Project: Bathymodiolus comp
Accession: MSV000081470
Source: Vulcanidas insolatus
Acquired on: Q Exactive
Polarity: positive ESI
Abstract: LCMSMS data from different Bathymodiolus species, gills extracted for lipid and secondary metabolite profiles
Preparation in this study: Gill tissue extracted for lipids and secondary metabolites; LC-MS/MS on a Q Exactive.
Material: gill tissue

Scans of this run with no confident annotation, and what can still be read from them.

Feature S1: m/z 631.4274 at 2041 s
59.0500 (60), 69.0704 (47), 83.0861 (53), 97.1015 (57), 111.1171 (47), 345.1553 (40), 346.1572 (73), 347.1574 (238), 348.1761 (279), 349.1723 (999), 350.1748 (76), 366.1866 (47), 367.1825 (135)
Fragments with one fitting formula: 97.1015 C7H13+, 83.0861 C6H11+.

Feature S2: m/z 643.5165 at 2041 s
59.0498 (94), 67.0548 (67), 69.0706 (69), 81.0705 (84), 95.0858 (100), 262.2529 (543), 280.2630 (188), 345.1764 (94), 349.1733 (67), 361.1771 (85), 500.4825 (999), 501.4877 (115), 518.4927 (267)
The ion is C36H72N2O5P+.

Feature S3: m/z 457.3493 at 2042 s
57.0706 (14, C4H9+), 59.0499 (60, C3H7O+), 71.0861 (23, C5H11+), 81.0707 (9, C6H9+), 83.0860 (14, C6H11+), 85.0289 (38, C4H5O2+), 89.0603 (12), 90.9773 (32), 95.0863 (11, C7H11+), 101.0598 (9, C5H9O2+), 129.0524 (125, C4H10NaO3+), 327.2277 (8), 345.1768 (12), 457.3503 (999, C24H50NaO6+ (precursor))
Ion formula probably C24H50NaO6+. A better scan would help confirm this.

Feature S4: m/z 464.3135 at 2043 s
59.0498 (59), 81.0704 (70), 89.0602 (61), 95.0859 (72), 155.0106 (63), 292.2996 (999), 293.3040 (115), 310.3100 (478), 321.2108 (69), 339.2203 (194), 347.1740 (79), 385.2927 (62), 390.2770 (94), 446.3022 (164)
The ion is C23H47NO6P+.

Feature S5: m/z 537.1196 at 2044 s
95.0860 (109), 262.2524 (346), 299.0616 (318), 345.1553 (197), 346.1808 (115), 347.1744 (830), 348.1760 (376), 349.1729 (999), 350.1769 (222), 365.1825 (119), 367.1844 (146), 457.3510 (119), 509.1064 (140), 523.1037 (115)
Fragments with one fitting formula: 95.0860 C7H11+.

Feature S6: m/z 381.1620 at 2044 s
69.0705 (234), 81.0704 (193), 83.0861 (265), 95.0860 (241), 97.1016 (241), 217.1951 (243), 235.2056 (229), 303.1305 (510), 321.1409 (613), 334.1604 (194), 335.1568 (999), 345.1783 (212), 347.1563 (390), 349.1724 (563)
Neutral losses: CH2O2 to 335.1568, C2H4O2 to 321.1409. Fragments with one fitting formula: 97.1016 C7H13+, 95.0860 C7H11+, 83.0861 C6H11+, 81.0704 C6H9+, 69.0705 C5H9+. Candidate ion formulas, none certain: C22H22FN2O3+, score 0.17; C13H25N4O9+, score 0.10.

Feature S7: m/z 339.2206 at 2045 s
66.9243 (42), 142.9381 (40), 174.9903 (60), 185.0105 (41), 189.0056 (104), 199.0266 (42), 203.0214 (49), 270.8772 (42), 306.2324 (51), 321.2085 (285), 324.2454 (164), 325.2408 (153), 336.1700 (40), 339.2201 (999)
Unknown.

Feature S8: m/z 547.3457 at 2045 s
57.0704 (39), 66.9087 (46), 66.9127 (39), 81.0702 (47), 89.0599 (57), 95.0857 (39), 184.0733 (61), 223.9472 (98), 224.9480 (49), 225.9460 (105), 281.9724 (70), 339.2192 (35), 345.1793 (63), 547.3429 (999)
Fragments with one fitting formula: 95.0857 C7H11+, 89.0599 C4H9O2+, 81.0702 C6H9+, 57.0704 C4H9+.
